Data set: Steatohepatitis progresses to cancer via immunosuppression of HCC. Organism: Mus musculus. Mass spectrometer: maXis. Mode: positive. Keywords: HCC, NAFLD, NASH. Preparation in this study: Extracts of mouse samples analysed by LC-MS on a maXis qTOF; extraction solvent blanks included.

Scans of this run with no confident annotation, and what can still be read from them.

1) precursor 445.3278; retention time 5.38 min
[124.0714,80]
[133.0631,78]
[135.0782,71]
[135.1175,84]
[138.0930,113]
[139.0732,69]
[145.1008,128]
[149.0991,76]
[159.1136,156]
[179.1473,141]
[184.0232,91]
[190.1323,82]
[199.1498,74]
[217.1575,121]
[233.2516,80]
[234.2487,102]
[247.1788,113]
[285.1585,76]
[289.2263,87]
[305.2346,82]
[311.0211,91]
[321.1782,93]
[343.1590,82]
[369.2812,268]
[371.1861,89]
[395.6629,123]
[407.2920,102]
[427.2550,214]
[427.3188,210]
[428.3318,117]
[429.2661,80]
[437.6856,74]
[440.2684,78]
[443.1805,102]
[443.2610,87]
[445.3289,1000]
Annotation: Tentative composition C28H45O4+. This scan alone may not settle the call.

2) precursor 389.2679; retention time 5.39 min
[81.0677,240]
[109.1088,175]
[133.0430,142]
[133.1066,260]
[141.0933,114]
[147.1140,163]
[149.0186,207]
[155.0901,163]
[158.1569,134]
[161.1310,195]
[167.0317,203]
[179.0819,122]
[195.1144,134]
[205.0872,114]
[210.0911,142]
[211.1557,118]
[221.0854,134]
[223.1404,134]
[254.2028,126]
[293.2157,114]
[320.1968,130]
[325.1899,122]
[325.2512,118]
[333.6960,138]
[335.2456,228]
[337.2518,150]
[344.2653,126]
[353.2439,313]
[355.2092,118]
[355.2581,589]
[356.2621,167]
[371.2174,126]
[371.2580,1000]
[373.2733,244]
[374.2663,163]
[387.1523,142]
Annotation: Tentative composition C24H37O4+. Some main peaks are unassigned, so the spectrum may be mixed.

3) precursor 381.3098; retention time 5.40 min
[117.0709,29] "C9H9+"
[131.0897,34]
[145.1027,77] "C11H13+"
[151.0748,66] "C9H11O2+"
[163.0765,34] "C10H11O2+"
[173.0917,30] "C7H13N2O3+"
[175.1128,45] "C12H15O+"
[177.1259,29]
[191.1049,30] "C12H15O2+ loss of C10H26N2O"
[191.1397,33] "C8H19N2O3+ loss of C14H22"
[192.1397,27]
[232.1203,33]
[234.1363,29]
[247.2056,32] "C17H27O+ loss of C5H14N2O2"
[257.1848,60] "C13H25N2O3+ loss of C9H16"
[264.1887,29]
[268.1507,30]
[275.1971,102]
[292.2275,44] "C18H30NO2+ loss of C4H11NO"
[346.2726,313] "C22H36NO2+ loss of H2O + NH3"
[347.2802,67]
[349.2144,31]
[352.0288,28]
[361.2150,38]
[363.3014,721] "C22H39N2O2+ loss of H2O"
[364.1778,31]
[364.3040,197]
[365.3108,66]
[370.7024,28]
[371.7696,31]
[375.2429,30]
[379.1747,36]
[379.2475,61]
[379.2894,67]
[379.6927,28]
[381.3118,1000] "C22H41N2O3+ (precursor)"
Annotation: Tentative composition C22H41N2O3+.

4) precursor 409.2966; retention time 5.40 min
[114.0645,243]
[131.0866,187] "C10H11+"
[132.0918,202]
[135.1169,176] "C10H15+"
[142.0883,135]
[143.0872,187] "C11H11+"
[145.1030,202]
[159.1169,281] "C12H15+"
[160.1243,172]
[161.1321,303] "C12H17+"
[173.1323,356] "C13H17+"
[185.1329,236] "C14H17+"
[187.1451,154]
[195.1367,142] "C12H19O2+"
[201.1572,157]
[213.0957,206]
[213.1648,206] "C16H21+ loss of C8H20O5"
[214.1623,146]
[299.1001,150]
[321.9604,131]
[337.2635,210]
[337.7265,142]
[339.2165,408] "C19H31O5+ loss of C5H10"
[353.2430,281]
[354.2695,206]
[355.2611,1000] "C24H35O2+ loss of 3 H2O"
[356.2684,464]
[371.2512,356]
[372.2606,255]
[373.2711,756] "C24H37O3+ loss of 2 H2O"
[374.2740,198]
[389.2661,247]
[390.2793,214]
[398.1826,131]
[407.2100,240]
[407.2696,401]
Annotation: Tentative composition C24H41O5+.
Structure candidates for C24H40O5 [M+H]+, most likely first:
Muricholic acid, CC(CCC(=O)O)C1CCC2C3C(O)C(O)C4CC(O)CCC4(C)C3CCC12C (0.09)
1,3,12-Trihydroxycholan-24-oic acid, CC(CCC(=O)O)C1CCC2C3CCC4CC(O)CC(O)C4(C)C3CC(O)C12C (0.06)
cholic acid, CC(CCC(=O)O)C1CCC2C3C(O)CC4CC(O)CCC4(C)C3CC(O)C12C (0.04)
1beta,3alpha,7alpha-Trihydroxy-5beta-cholan-24-oic Acid, CC(CCC(=O)O)C1CCC2C3C(O)CC4CC(O)CC(O)C4(C)C3CCC12C (0.04)
none of these (0.77)

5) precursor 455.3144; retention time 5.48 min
[105.0698,91] "C8H9+"
[119.0852,177] "C9H11+"
[121.0992,109]
[131.0872,141]
[133.1014,112] "C10H13+"
[159.1175,240] "C12H15+"
[161.1329,157] "C12H17+"
[169.1011,144] "C13H13+"
[173.1326,245] "C13H17+"
[176.1471,96]
[177.1650,139] "C13H21+"
[185.1339,111] "C14H17+"
[187.1462,192] "C14H19+"
[189.1644,155] "C14H21+"
[201.1640,248] "C15H21+"
[205.1607,131] "C14H21O+"
[211.1484,132] "C16H19+"
[227.1758,111]
[231.1407,116]
[245.1537,112] "C16H21O2+"
[249.1497,169] "C15H21O3+"
[261.1509,98] "C16H21O3+ loss of C13H22O"
[263.1555,126]
[275.1682,197]
[289.1796,327] "C18H25O3+ loss of C11H18O"
[297.2204,96] "C21H29O+ loss of C8H14O3"
[343.2254,98] "C22H31O3+ loss of C7H12O"
[355.2269,135] "C23H31O3+ loss of C6H12O"
[391.2945,183]
[409.3066,152] "C28H41O2+ loss of CH2O2"
[425.3110,202]
[437.2471,102]
[437.3005,846] "C29H41O3+ loss of H2O"
[438.3108,339]
[453.3034,152]
[455.3167,1000] "C29H43O4+ (precursor)"
Annotation: Tentative composition C29H43O4+.

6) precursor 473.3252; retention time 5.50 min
[93.0707,85] "C7H9+"
[109.1000,85] "C8H13+"
[119.0848,97] "C9H11+"
[145.0999,86] "C11H13+"
[147.1153,138] "C11H15+"
[149.0963,319] "C10H13O+"
[149.1330,196] "C11H17+"
[159.1143,155]
[163.1497,164] "C12H19+"
[171.1157,111] "C13H15+"
[173.1346,152]
[175.1475,132] "C13H19+"
[177.1664,156]
[185.1322,180] "C14H17+"
[187.1464,196] "C14H19+"
[191.1784,99] "C14H23+"
[199.1510,171]
[203.1452,116]
[217.1554,143]
[231.1409,106]
[233.1551,96] "C15H21O2+"
[245.1552,99] "C16H21O2+"
[259.1677,127] "C17H23O2+"
[391.2964,124] "C28H39O+ loss of CH6O4"
[409.3173,103]
[425.3056,510] "C28H41O3+ loss of CH4O2"
[426.3007,246]
[427.3215,267] "C28H43O3+ loss of CH2O2"
[437.3007,185] "C29H41O3+ loss of 2 H2O"
[441.2940,106]
[453.2963,195]
[455.3176,266] "C29H43O4+ loss of H2O"
[456.2658,104]
[457.3270,104]
[471.3036,332]
[473.3245,1000] "C29H45O5+ (precursor)"
Annotation: Tentative composition C29H45O5+.

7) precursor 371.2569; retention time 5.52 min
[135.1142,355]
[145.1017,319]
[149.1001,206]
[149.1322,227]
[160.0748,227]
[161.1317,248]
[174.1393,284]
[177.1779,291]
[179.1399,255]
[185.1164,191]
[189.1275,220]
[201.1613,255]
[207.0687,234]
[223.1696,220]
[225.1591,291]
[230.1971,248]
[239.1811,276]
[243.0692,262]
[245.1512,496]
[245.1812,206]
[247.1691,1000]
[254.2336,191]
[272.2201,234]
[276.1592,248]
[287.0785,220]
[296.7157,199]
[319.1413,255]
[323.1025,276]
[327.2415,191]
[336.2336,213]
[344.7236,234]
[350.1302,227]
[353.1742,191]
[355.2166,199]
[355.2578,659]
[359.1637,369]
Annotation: Ion formula C24H35O3+; adduct and structure open. This scan alone may not settle the call.

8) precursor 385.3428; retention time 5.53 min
[81.0659,75]
[85.0620,65]
[126.0899,54] "C7H12NO+"
[127.0949,58]
[133.1012,83] "C10H13+"
[151.1146,44]
[168.1096,69]
[184.0700,52]
[203.8893,50]
[210.1520,48]
[217.2016,50]
[228.0731,46]
[229.1599,63]
[241.1536,56]
[243.2159,63]
[249.1593,54]
[273.0742,60]
[289.1726,44]
[302.9426,46]
[303.1972,94]
[333.1289,48]
[350.3086,775] "C22H40NO2+ loss of H2O + NH3"
[351.3075,265]
[353.2472,110]
[355.1852,50]
[361.2488,46]
[365.3129,75]
[367.1799,50]
[367.2392,50]
[367.3307,1000] "C22H43N2O2+ loss of H2O"
[368.3253,263]
[379.2160,50]
[382.2627,50]
[383.2699,94]
[383.3050,119]
[385.3430,861] "C22H45N2O3+ (precursor)"
Annotation: Tentative composition C22H45N2O3+.

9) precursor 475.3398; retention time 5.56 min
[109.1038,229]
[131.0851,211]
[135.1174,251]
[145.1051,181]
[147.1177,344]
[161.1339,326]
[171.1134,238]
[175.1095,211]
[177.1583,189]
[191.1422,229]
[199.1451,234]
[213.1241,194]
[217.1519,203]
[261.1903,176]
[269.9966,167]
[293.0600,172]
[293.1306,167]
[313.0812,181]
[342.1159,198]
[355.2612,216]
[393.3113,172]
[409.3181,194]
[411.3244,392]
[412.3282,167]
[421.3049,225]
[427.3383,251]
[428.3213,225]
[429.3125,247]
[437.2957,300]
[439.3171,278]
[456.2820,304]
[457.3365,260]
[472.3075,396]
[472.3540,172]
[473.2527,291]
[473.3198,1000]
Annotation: Ion formula C29H47O5+; adduct and structure open. This scan alone may not settle the call. Some main peaks are unassigned, so the spectrum may be mixed.

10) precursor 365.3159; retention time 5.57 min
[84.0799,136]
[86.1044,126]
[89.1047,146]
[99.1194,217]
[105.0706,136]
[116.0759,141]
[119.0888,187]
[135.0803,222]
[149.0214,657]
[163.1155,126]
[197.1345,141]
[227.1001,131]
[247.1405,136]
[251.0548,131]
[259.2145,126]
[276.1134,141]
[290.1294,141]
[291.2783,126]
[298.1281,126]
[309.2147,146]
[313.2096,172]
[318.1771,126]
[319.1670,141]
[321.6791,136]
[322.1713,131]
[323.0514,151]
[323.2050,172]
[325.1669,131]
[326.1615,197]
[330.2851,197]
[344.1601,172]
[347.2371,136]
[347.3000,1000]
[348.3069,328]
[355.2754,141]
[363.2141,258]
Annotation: Tentative composition C22H41N2O2+. This scan alone may not settle the call. Some main peaks are unassigned, so the spectrum may be mixed.

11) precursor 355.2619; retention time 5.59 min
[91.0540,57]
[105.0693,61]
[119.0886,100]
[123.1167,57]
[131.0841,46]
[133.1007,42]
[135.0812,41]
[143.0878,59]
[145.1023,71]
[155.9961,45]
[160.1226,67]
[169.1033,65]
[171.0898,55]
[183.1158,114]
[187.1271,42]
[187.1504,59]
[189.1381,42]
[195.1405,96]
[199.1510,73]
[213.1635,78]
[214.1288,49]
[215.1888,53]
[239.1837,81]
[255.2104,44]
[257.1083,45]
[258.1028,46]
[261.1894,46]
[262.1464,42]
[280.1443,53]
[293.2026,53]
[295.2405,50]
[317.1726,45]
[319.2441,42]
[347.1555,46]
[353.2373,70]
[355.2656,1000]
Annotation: Tentative composition C24H35O2+.

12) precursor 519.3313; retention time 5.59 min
[147.1144,178]
[159.1164,294] "C12H15+"
[161.1340,176] "C12H17+"
[163.1485,223] "C12H19+"
[171.1188,178]
[173.1315,390] "C13H17+"
[175.1506,240]
[177.1606,156]
[187.1483,443] "C14H19+"
[191.1436,290] "C13H19O+"
[197.1344,172] "C15H17+"
[199.1434,252]
[201.1644,149] "C15H21+"
[247.1754,174]
[391.3008,225] "C28H39O+ loss of C2H8O6"
[409.3160,236]
[425.3006,160] "C28H41O3+ loss of C2H6O4"
[427.3180,183] "C28H43O3+ loss of C2H4O4"
[435.2852,154] "C29H39O3+ loss of CH8O4"
[437.3084,359] "C29H41O3+ loss of CH6O4"
[453.3022,457] "C29H41O4+ loss of CH6O3"
[454.3003,169]
[455.3144,599] "C29H43O4+ loss of CH2O2 + H2O"
[456.3215,174]
[471.3033,350]
[472.3224,218]
[473.3215,249] "C29H45O5+ loss of CH2O2"
[474.3298,149]
[481.2902,390]
[499.3030,1000]
[500.3114,267]
[501.3149,443]
[502.3256,178]
[517.2705,158]
[517.3134,376]
[519.3391,223]
Annotation: Tentative composition C30H47O7+.
Structure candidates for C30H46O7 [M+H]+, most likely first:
Presenegenin, CC1(C)CCC2(C(=O)O)CCC3(CO)C(=CCC4C5(C)CC(O)C(O)C(C)(C(=O)O)C5CCC43C)C2C1 (0.14)
Corosin, CC1CCC2(C(=O)O)CCC3(C)C(=CCC4C5(C)CC(O)C(O)C(C)(C(=O)O)C5CCC43C)C2C1(C)O (0.06)
CC1(C)CCC2(C(=O)O)CCC3(C)C(=CCC4C5(C)CC(O)C(O)C(C)(C(=O)O)C5CCC43C)C2C1O (0.05)
none of these (0.75)

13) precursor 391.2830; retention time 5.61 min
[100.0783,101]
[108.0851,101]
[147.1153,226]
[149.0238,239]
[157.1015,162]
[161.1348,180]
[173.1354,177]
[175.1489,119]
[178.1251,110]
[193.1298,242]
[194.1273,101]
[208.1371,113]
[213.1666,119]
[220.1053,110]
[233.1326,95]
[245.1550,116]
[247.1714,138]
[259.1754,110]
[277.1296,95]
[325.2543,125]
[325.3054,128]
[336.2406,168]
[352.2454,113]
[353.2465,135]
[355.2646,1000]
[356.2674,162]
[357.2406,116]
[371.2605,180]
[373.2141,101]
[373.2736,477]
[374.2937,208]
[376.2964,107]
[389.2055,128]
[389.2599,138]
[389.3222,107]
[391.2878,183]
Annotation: Ion formula C24H39O4+; adduct and structure open.

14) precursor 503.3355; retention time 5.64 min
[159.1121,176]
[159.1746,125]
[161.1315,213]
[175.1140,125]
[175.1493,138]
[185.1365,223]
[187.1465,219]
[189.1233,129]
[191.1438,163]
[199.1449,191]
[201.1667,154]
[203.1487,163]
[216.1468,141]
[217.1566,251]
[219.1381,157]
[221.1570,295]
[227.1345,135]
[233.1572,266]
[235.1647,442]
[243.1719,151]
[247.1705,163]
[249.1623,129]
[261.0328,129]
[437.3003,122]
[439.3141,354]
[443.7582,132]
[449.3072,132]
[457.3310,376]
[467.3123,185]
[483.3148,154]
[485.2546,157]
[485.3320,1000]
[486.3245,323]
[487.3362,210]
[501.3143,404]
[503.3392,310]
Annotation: Tentative composition C30H47O6+.

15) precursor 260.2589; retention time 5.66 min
[81.0673,35]
[84.0790,23] "C5H10N+ loss of C10H24O2"
[95.0843,27] "C7H11+ loss of C8H23NO2"
[97.0672,38]
[97.0969,37]
[109.1001,57] "C8H13+ loss of C7H21NO2"
[123.0420,39]
[123.1179,21] "C9H15+ loss of C6H19NO2"
[129.0643,27]
[136.1192,33]
[155.1506,49]
[181.1561,33]
[191.0585,28]
[195.9458,41]
[198.2223,29] "C13H28N+ loss of C2H6O2"
[199.1711,19]
[207.1323,29]
[224.2337,42]
[225.2411,30]
[235.8184,26]
[236.0046,20]
[241.1249,19]
[242.2493,449] "C15H32NO+ loss of H2O"
[242.7267,30]
[243.2626,49]
[260.2607,1000] "C15H34NO2+ (precursor)"
Annotation: C15H34NO2+; most likely C15H33NO2 as [M+H]+. No structure assigned.
